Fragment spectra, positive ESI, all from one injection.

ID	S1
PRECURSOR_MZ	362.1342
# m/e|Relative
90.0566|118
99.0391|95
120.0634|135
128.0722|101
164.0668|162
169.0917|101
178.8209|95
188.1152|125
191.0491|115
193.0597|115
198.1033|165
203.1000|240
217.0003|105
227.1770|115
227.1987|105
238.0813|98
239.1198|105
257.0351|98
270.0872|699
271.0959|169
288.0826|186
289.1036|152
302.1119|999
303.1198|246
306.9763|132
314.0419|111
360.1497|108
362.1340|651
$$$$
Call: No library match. Candidate ion formulas, none certain: C17H20N3O6+ (76% of fragment height). Neutral losses: C2H4O2 to 302.1119. Fragments with one fitting formula: 120.0634 C4H10NO3+. RT 117 s.

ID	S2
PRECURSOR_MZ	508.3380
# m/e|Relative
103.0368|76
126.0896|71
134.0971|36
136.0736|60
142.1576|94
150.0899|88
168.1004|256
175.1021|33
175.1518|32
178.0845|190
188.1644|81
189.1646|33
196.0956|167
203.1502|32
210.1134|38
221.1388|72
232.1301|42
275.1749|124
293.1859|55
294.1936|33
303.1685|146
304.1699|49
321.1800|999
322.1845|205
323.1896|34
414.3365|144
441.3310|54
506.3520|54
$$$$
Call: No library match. Candidate ion formulas, none certain: C27H46N3O6+ (88% of fragment height). Fragments with one fitting formula: 142.1576 C9H20N+. RT 210 s.

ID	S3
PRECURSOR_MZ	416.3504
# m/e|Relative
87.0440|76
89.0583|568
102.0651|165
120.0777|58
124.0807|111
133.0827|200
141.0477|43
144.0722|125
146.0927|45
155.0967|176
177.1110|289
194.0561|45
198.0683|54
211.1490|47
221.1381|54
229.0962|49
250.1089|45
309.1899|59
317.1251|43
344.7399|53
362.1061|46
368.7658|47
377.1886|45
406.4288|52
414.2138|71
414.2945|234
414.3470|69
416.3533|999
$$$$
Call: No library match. No formula scored well. Fragments with one fitting formula: 89.0583 C4H9O2+, 87.0440 C4H7O2+. RT 218 s.

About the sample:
Species: Homo sapiens
Mass spectrometer: maXis impact HD
Sample: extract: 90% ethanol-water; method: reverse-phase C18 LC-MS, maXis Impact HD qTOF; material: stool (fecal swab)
Study: American Gut Phase 1 - Metabolomics
